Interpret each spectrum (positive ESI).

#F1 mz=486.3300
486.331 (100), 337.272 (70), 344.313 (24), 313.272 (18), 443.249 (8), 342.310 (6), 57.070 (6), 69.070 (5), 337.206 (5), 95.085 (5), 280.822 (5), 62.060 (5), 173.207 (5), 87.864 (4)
Low-mass fragments fit 95.085 C7H11+, 69.070 C5H9+, 62.060 C2H8NO+, 57.070 C4H9+. It comes off at 6.8 min.

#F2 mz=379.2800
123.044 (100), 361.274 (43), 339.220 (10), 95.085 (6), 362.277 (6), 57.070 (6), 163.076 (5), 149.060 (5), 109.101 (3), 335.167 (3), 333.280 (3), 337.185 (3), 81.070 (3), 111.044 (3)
Low-mass fragments fit 123.044 C7H7O2+, 95.085 C7H11+, 57.070 C4H9+. It comes off at 6.9 min.

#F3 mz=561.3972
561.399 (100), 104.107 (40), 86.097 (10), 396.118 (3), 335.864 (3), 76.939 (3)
Low-mass fragments fit 104.107 C5H14NO+, 86.097 C5H12N+. It comes off at 6.9 min.

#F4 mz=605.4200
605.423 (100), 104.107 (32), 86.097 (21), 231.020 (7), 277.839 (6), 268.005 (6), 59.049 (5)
Tentative composition C35H58N4NaOS+. This scan alone may not settle the call. (p = 0.71). It comes off at 6.9 min.
Assigned peaks: m/z 605.423 C35H58N4NaOS+ (precursor) | m/z 104.107 C5H14NO+ | m/z 86.097 C5H12N+ | m/z 59.049 C3H7O+

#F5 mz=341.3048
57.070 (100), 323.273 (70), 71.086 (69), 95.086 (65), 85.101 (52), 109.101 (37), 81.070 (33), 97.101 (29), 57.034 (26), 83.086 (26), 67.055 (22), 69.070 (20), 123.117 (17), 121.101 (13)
Low-mass fragments fit 123.117 C9H15+, 121.101 C9H13+, 109.101 C8H13+, 97.101 C7H13+, 95.086 C7H11+, 85.101 C6H13+, 83.086 C6H11+, 81.070 C6H9+, 71.086 C5H11+, 69.070 C5H9+, 67.055 C5H7+, 57.070 C4H9+, 57.034 C3H5O+. It comes off at 6.7 min.

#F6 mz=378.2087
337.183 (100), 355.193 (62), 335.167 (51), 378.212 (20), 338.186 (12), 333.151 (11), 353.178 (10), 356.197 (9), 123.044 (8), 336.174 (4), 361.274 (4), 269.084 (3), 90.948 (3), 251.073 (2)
Precursor loses C2H7N to 333.151. Low-mass fragments fit 123.044 C7H7O2+. It comes off at 6.9 min.

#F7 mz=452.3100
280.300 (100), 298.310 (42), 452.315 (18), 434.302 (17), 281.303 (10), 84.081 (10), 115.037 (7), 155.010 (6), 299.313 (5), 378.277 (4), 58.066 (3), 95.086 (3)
Candidate ion formulas, none certain: C24H42N3O5+ 0.25. Low-mass fragments fit 84.081 C5H10N+. It comes off at 6.6 min.

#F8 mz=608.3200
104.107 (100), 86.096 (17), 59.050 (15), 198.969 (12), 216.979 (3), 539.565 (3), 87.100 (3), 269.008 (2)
Low-mass fragments fit 104.107 C5H14NO+, 86.096 C5H12N+, 59.050 C3H7O+. It comes off at 6.9 min.

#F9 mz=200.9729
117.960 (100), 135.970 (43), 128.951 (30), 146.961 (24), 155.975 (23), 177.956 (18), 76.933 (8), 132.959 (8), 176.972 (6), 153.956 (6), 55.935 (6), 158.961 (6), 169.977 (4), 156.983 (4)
Reads as inorganic or metal-containing ion. (p = 0.80). It comes off at 6.8 min.

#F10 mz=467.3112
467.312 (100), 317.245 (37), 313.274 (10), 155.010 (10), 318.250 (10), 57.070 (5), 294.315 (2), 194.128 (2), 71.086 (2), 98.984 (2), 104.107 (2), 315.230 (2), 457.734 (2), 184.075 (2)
Tentative composition C28H44NaO4+. This scan alone may not settle the call. (p = 0.68). It comes off at 6.9 min.
Assigned peaks: m/z 467.312 C28H44NaO4+ (precursor) | m/z 317.245 C19H34NaO2+ | m/z 315.230 C19H32NaO2+ | m/z 313.274 C19H37O3+ | m/z 71.086 C5H11+ | m/z 57.070 C4H9+

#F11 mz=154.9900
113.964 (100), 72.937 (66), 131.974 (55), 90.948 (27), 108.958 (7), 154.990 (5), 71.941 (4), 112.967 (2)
Reads as inorganic or metal-containing ion. (p = 0.80). It comes off at 7.0 min.

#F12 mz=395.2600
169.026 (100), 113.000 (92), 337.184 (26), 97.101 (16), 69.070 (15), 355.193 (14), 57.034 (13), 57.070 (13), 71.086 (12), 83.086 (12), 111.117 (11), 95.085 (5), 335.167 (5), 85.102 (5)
Low-mass fragments fit 111.117 C8H15+, 97.101 C7H13+, 95.085 C7H11+, 85.102 C6H13+, 83.086 C6H11+, 71.086 C5H11+, 69.070 C5H9+, 57.070 C4H9+, 57.034 C3H5O+. It comes off at 7.0 min.

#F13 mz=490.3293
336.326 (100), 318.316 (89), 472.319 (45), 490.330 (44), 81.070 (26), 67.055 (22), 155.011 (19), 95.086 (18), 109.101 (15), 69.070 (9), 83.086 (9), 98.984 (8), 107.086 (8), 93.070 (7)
C25H49NO6P+; most likely C25H48NO6P as [M+H]+. No structure assigned. Class: Glycerophospholipids. (p = 0.90). It comes off at 6.7 min.
Possible structures for C25H48NO6P [M+H]+ (probability): CCCCCC=CCC=CCC=CCCCCCCCNCCOP(=O)(O)OCC(O)CO (in silico) 0.06 | none of these 0.94
Assigned peaks: m/z 490.330 C25H49NO6P+ (precursor) | m/z 472.319 C25H47NO5P+ loss of H2O | m/z 336.326 C22H42NO+ | m/z 318.316 C22H40N+ | m/z 155.011 C3H8O5P+ | m/z 109.101 C8H13+ | m/z 107.086 C8H11+ | m/z 98.984 H4O4P+ | m/z 95.086 C7H11+ | m/z 93.070 C7H9+ | m/z 83.086 C6H11+ | m/z 81.070 C6H9+ | m/z 69.070 C5H9+ | m/z 67.055 C5H7+

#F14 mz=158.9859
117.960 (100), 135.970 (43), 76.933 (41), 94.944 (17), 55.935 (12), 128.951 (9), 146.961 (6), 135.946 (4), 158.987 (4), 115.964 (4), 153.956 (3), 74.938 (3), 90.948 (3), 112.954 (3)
Reads as inorganic or metal-containing ion. (p = 0.80). It comes off at 6.7 min.

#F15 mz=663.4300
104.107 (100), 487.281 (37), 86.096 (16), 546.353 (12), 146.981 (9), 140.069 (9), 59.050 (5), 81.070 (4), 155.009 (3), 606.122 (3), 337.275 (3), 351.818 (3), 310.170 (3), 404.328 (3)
Tentative composition C31H65N2NaO9P+. Another ion of the same compound would help confirm this. (p = 0.51). It comes off at 6.9 min.
Assigned peaks: m/z 546.353 C26H54NNaO7P+ | m/z 487.281 C23H45NaO7P+ | m/z 146.981 C2H5NaO4P+ | m/z 140.069 C5H11NNaO2+ | m/z 104.107 C5H14NO+ | m/z 86.096 C5H12N+ | m/z 59.050 C3H7O+

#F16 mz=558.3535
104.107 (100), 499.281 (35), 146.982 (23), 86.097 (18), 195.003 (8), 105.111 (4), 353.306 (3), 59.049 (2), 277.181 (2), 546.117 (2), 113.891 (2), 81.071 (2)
A weak lead: LPC 19:1, C27H54NO7P, [M+Na]+. (p = 0.50). It comes off at 6.7 min.
Assigned peaks: m/z 499.281 C24H45NaO7P+ loss of C3H9N | m/z 195.003 C3H9NaO6P+ | m/z 146.982 C2H5NaO4P+ | m/z 104.107 C5H14NO+ | m/z 86.097 C5H12N+

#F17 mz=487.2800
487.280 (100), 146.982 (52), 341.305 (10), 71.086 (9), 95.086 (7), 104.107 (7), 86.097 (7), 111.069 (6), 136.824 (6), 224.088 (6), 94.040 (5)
Low-mass fragments fit 104.107 C5H14NO+, 95.086 C7H11+, 94.040 C4H4N3+, 86.097 C5H12N+, 71.086 C5H11+. It comes off at 6.9 min.

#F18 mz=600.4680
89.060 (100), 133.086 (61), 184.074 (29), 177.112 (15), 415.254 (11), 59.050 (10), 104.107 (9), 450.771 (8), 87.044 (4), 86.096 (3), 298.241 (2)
[M+NH4]+ of C30H62O10; probably Polidocanol, CCCCCCCCCCCCOCCOCCOCCOCCOCCOCCOCCOCCOCCO or a near isomer. (p = 0.86). It comes off at 6.9 min.
Possible structures for C30H62O10 [M+NH4]+ (probability): Polidocanol, CCCCCCCCCCCCOCCOCCOCCOCCOCCOCCOCCOCCOCCO 0.86 | none of these 0.14
Assigned peaks: m/z 415.254 C18H39O10+ | m/z 184.074 C9H12O4+• | m/z 177.112 C8H17O4+ | m/z 133.086 C6H13O3+ | m/z 89.060 C4H9O2+ | m/z 59.050 C3H7O+

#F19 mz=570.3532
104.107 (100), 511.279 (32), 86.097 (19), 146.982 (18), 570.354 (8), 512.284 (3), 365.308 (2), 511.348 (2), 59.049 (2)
A weak lead: LPC 20:2, C28H54NO7P, [M+Na]+. (p = 0.54). It comes off at 6.7 min.
Assigned peaks: m/z 570.354 C28H54NNaO7P+ (precursor) | m/z 511.279 C25H45NaO7P+ loss of C3H9N | m/z 146.982 C2H5NaO4P+ | m/z 104.107 C5H14NO+ | m/z 86.097 C5H12N+

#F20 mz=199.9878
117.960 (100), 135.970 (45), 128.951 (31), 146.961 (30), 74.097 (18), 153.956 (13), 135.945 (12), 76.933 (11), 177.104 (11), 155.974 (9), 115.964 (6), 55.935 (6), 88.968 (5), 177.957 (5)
Reads as inorganic or metal-containing ion. (p = 0.80). It comes off at 6.8 min.

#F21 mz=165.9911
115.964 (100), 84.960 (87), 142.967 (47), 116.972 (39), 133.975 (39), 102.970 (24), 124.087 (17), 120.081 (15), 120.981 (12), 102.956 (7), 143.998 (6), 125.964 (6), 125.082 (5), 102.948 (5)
Reads as inorganic or metal-containing ion. (p = 0.80). It comes off at 6.7 min.

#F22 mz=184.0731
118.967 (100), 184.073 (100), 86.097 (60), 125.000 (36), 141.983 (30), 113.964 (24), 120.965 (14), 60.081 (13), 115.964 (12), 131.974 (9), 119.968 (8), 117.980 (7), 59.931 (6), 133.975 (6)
Composition C5H15NO4P+; not identified further. It comes off at 6.7 min.

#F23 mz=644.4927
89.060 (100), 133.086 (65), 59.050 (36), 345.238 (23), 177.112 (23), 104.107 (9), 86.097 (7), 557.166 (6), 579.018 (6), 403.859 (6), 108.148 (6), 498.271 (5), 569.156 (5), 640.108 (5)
[M+NH4]+ of C32H66O11; a weak lead is CCCCCCCCCCCCOCCOCCOCCOCCOCCOCCOCCOCCOCCOCCO or something close to it. (p = 0.59). It comes off at 6.9 min.
Possible structures for C32H66O11 [M+NH4]+ (probability): CCCCCCCCCCCCOCCOCCOCCOCCOCCOCCOCCOCCOCCOCCO 0.59 | none of these 0.41
Assigned peaks: m/z 177.112 C8H17O4+ | m/z 133.086 C6H13O3+ | m/z 89.060 C4H9O2+ | m/z 59.050 C3H7O+

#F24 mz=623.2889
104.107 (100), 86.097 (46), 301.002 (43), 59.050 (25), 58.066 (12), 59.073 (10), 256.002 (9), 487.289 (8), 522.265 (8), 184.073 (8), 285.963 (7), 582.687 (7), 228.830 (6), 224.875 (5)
Low-mass fragments fit 104.107 C5H14NO+, 86.097 C5H12N+, 59.050 C3H7O+, 58.066 C3H8N+. It comes off at 6.9 min.

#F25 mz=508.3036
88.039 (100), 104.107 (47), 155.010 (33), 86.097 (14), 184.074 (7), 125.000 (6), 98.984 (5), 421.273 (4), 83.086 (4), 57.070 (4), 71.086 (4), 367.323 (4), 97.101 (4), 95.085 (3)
Tentative composition C24H47NO8P+. Class: Glycerophospholipids. (p = 0.81). It comes off at 6.9 min.
Assigned peaks: m/z 421.273 C21H42O6P+ loss of C3H5NO2 | m/z 184.074 C5H15NO4P+ | m/z 155.010 C3H8O5P+ | m/z 125.000 C2H6O4P+ | m/z 104.107 C5H14NO+ | m/z 98.984 H4O4P+ | m/z 88.039 C3H6NO2+ | m/z 86.097 C5H12N+ | m/z 83.086 C6H11+ | m/z 71.086 C5H11+ | m/z 57.070 C4H9+

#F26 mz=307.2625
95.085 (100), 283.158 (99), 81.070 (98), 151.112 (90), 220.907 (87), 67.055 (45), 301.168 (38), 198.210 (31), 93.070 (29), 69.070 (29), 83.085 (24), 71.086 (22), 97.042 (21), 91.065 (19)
A weak lead: FA 20:3, C20H34O2, [M+H]+. (p = 0.54). It comes off at 7.0 min.
Assigned peaks: m/z 151.112 C10H15O+ | m/z 95.085 C7H11+ | m/z 93.070 C7H9+ | m/z 83.085 C6H11+ | m/z 81.070 C6H9+ | m/z 71.086 C5H11+ | m/z 69.070 C5H9+ | m/z 67.055 C5H7+

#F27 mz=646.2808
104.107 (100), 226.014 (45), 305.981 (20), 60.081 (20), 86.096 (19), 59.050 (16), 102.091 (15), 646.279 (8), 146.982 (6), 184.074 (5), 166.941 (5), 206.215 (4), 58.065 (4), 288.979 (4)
Low-mass fragments fit 104.107 C5H14NO+, 102.091 C5H12NO+, 86.096 C5H12N+, 60.081 C3H10N+, 59.050 C3H7O+. It comes off at 6.8 min.

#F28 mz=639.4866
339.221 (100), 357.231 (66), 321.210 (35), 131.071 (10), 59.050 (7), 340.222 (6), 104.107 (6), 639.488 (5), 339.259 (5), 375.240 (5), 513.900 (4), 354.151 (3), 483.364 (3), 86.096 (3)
Low-mass fragments fit 131.071 C6H11O3+, 104.107 C5H14NO+, 59.050 C3H7O+. It comes off at 7.0 min.

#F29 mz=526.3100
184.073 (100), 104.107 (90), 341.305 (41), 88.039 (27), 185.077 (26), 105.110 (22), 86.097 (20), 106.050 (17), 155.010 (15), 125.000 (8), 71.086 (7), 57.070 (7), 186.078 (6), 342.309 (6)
Low-mass fragments fit 106.050 C3H8NO3+, 104.107 C5H14NO+, 88.039 C3H6NO2+, 86.097 C5H12N+, 71.086 C5H11+, 57.070 C4H9+. It comes off at 6.9 min.

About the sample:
Source: Mus musculus
MS platform: Q Exactive
Preparation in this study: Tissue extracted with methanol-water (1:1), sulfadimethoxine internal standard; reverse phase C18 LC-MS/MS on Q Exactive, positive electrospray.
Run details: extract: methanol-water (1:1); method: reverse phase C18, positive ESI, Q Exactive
Data set: ABX 3D Mouse Plates 1-16
